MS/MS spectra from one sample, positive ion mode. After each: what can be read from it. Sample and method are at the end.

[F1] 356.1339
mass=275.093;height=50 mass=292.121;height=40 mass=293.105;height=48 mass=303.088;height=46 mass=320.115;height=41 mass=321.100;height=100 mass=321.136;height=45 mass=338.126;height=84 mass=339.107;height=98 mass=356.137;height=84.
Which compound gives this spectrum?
Composition C16H22NO8+; not identified further. Elutes at 2.7 min.

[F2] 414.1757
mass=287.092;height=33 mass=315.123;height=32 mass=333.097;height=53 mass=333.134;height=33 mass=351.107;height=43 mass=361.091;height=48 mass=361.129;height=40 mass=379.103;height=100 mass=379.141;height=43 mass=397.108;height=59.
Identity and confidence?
Likely formula C19H24O9 ([M+NH4]+, ion C19H28NO9+). Elutes at 2.7 min.

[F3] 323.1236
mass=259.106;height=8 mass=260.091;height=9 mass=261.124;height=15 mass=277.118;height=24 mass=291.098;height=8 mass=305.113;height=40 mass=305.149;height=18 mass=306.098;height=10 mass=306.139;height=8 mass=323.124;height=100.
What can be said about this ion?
Composition C15H19N2O6+; not identified further. Elutes at 2.8 min.

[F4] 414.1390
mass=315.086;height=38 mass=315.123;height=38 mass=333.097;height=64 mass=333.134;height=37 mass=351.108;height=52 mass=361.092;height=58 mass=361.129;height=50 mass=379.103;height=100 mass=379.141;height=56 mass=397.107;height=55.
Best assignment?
Likely formula C18H20O10 ([M+NH4]+, ion C18H24NO10+). Estimated probability 0.89. Elutes at 2.8 min.
Annotated peaks: m/z 379.103 C18H19O9+; m/z 351.108 C17H19O8+; m/z 333.097 C17H17O7+; m/z 315.086 C17H15O6+

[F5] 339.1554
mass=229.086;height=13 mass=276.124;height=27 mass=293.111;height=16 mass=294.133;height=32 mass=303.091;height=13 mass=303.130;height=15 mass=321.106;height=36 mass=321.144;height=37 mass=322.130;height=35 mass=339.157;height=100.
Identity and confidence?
Composition C16H23N2O6+; not identified further. This scan alone may not settle the call. Elutes at 2.8 min.

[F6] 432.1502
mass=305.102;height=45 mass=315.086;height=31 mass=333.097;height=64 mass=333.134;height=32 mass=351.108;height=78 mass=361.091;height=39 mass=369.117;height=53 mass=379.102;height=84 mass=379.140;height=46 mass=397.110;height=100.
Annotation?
Likely formula C18H22O11 ([M+NH4]+, ion C18H26NO11+). Elutes at 2.8 min.

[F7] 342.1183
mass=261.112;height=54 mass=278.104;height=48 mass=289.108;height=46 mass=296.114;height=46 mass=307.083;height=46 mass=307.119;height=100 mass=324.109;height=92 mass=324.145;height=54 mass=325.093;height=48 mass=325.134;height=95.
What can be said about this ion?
Likely formula C15H19NO8 ([M+H]+, ion C15H20NO8+). Estimated probability 0.85. Elutes at 2.8 min.
Annotated peaks: m/z 325.093 C15H17O8+; m/z 324.109 C15H18NO7+; m/z 307.083 C15H15O7+; m/z 296.114 C14H18NO6+; m/z 278.104 C14H16NO5+

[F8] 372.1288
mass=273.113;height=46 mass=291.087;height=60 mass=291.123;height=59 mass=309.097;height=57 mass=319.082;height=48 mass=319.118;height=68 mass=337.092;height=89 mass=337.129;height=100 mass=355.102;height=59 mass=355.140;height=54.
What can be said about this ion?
Composition C16H22NO9+; not identified further. Estimated probability 1.00. Elutes at 2.9 min.
Annotated peaks: m/z 355.102 C16H19O9+; m/z 337.092 C16H17O8+; m/z 319.082 C16H15O7+; m/z 309.097 C15H17O7+; m/z 291.087 C15H15O6+

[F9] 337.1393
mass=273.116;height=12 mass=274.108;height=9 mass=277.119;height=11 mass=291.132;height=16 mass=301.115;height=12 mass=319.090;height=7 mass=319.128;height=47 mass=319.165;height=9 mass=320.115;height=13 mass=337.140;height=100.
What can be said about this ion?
Ion formula probably C16H21N2O6+. Elutes at 2.9 min.

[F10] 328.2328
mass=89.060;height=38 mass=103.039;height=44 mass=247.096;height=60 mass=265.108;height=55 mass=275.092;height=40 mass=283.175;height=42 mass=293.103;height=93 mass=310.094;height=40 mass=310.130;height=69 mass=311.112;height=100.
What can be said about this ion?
Ion formula probably C14H34NO7+. Much of the strong signal is not assigned to this ion. Elutes at 2.9 min.

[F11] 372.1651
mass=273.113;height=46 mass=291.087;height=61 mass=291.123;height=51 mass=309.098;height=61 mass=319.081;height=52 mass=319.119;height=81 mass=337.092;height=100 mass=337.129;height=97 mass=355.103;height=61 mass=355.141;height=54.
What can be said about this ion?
Composition C17H26NO8+; not identified further. Estimated probability 1.00. Elutes at 2.9 min.
Annotated peaks: m/z 355.141 C17H23O8+; m/z 337.129 C17H21O7+; m/z 319.119 C17H19O6+; m/z 309.098 C15H17O7+; m/z 291.123 C16H19O5+; m/z 291.087 C15H15O6+; m/z 273.113 C16H17O4+

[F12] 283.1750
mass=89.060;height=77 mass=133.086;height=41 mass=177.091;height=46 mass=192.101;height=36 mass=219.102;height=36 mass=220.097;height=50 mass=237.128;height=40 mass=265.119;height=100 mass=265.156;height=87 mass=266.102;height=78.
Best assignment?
By mass alone: 133.086 C6H13O3+, 89.060 C4H9O2+. Possible markers: 133.086 (polyethylene glycol unit), 89.060 (polyethylene glycol unit). Formula: undetermined. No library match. Elutes at 2.9 min.

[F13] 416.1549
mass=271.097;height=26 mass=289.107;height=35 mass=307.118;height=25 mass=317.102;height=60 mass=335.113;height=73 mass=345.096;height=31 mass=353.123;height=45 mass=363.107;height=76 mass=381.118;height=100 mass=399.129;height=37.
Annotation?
Likely formula C18H22O10 ([M+NH4]+, ion C18H26NO10+). Estimated probability 0.98. Elutes at 2.9 min.
Annotated peaks: m/z 399.129 C18H23O10+; m/z 363.107 C18H19O8+; m/z 353.123 C17H21O8+; m/z 335.113 C17H19O7+; m/z 307.118 C16H19O6+; m/z 289.107 C16H17O5+; m/z 271.097 C16H15O4+

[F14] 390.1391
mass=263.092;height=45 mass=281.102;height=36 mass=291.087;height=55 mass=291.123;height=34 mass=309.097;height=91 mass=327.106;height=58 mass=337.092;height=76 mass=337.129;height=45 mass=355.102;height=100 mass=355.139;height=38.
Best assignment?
Likely formula C16H20O10 ([M+NH4]+, ion C16H24NO10+). Estimated probability 0.99. Elutes at 3.0 min.
Annotated peaks: m/z 309.097 C15H17O7+; m/z 291.087 C15H15O6+; m/z 263.092 C14H15O5+

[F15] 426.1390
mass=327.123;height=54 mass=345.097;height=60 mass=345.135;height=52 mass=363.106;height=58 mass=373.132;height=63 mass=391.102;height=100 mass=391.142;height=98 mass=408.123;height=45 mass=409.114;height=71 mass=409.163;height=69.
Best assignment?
Neutral losses: NH3 to 409.114, H2O + NH3 to 391.102. Formula: undetermined. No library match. Elutes at 3.0 min.

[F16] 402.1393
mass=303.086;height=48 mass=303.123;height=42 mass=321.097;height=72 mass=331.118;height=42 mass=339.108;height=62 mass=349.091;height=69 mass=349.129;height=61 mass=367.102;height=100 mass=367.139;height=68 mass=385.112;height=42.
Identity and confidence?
Likely formula C17H20O10 ([M+NH4]+, ion C17H24NO10+). Elutes at 3.0 min.

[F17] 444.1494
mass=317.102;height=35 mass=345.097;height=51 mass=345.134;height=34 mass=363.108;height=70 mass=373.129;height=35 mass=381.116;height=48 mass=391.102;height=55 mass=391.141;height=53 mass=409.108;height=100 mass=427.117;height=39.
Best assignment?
Likely formula C19H22O11 ([M+NH4]+, ion C19H26NO11+). Elutes at 3.0 min.

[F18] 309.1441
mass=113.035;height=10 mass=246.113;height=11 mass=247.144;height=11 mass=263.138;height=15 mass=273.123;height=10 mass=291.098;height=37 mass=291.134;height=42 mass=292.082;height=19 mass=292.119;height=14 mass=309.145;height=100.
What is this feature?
Ion formula probably C15H21N2O5+. This scan alone may not settle the call. Elutes at 3.0 min.

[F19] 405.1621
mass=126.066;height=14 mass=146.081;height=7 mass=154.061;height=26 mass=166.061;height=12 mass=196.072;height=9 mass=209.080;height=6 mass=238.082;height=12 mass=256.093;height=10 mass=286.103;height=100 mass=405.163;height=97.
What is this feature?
By mass alone: 154.061 C6H8N3O2+, 146.081 C6H12NO3+, 126.066 C5H8N3O+. Formula: undetermined. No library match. Elutes at 3.0 min.

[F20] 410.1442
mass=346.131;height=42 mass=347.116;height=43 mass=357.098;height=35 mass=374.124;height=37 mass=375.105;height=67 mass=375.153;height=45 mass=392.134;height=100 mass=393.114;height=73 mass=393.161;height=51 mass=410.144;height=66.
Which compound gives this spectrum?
Ion formula probably C19H24NO9+. Elutes at 3.0 min.

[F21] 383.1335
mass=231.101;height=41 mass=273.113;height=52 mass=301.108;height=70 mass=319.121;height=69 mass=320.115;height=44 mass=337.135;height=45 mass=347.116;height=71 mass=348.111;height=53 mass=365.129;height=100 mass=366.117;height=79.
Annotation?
Likely formula C18H22O9 ([M+H]+, ion C18H23O9+). Estimated probability 0.88. Elutes at 3.2 min.
Annotated peaks: m/z 301.108 C17H17O5+; m/z 273.113 C16H17O4+; m/z 231.101 C14H15O3+

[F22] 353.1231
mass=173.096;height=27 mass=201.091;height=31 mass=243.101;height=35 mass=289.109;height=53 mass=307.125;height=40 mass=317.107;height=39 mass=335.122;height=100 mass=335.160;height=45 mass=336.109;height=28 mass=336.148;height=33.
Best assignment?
Neutral losses: CH2O2 + H2O to 289.109. Formula: undetermined. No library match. Elutes at 3.2 min.

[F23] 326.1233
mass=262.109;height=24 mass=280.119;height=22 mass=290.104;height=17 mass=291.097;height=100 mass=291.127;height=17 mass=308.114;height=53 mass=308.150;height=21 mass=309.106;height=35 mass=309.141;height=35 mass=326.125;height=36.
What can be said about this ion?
Composition C15H20NO7+; not identified further. This scan alone may not settle the call. Elutes at 3.3 min.

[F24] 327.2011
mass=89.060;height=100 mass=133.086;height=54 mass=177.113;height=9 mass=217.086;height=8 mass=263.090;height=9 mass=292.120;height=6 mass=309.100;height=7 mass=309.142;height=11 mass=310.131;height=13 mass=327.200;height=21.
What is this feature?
[M+H]+ of C14H30O8; a weak lead is heptaethylene glycol, OCCOCCOCCOCCOCCOCCOCCO or something close to it. Estimated probability 0.69. Elutes at 3.3 min.
Structure candidates for C14H30O8 [M+H]+, most likely first: heptaethylene glycol, OCCOCCOCCOCCOCCOCCOCCO 0.14; other 0.86
Annotated peaks: m/z 327.200 precursor; m/z 177.113 C8H17O4+; m/z 133.086 C6H13O3+; m/z 89.060 C4H9O2+

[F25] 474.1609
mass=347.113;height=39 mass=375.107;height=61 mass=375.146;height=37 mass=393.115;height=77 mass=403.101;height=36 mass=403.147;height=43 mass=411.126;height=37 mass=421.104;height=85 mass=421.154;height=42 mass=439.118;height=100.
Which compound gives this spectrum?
Composition C20H28NO12+; not identified further. Elutes at 3.3 min.

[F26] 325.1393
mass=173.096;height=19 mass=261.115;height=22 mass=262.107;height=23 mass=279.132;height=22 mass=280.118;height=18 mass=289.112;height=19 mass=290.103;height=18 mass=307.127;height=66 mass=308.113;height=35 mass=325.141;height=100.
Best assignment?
Composition C15H21N2O6+; not identified further. This scan alone may not settle the call. Elutes at 3.3 min.

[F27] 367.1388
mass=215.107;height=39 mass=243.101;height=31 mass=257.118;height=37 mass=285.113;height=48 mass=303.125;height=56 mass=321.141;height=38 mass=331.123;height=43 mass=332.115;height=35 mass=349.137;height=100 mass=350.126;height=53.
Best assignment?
Likely formula C18H22O8 ([M+H]+, ion C18H23O8+). Elutes at 3.3 min.

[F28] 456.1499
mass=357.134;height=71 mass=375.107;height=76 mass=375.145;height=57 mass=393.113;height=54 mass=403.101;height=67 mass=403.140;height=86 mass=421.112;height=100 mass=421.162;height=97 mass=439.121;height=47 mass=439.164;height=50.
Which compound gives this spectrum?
Ion formula probably C20H26NO11+. Elutes at 3.3 min.

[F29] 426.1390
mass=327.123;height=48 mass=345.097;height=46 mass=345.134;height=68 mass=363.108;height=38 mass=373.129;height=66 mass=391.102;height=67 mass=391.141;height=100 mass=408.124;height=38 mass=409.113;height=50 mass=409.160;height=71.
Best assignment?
Neutral losses: NH3 to 409.113. Formula: undetermined. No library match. Elutes at 3.3 min.

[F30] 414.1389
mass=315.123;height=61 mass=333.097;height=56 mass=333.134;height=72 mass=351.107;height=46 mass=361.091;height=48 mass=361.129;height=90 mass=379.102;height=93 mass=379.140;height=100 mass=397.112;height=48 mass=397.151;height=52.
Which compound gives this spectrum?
Likely formula C18H20O10 ([M+NH4]+, ion C18H24NO10+). Elutes at 3.4 min.

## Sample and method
Source given for the study: environmental samples
Instrument: Q Exactive
Study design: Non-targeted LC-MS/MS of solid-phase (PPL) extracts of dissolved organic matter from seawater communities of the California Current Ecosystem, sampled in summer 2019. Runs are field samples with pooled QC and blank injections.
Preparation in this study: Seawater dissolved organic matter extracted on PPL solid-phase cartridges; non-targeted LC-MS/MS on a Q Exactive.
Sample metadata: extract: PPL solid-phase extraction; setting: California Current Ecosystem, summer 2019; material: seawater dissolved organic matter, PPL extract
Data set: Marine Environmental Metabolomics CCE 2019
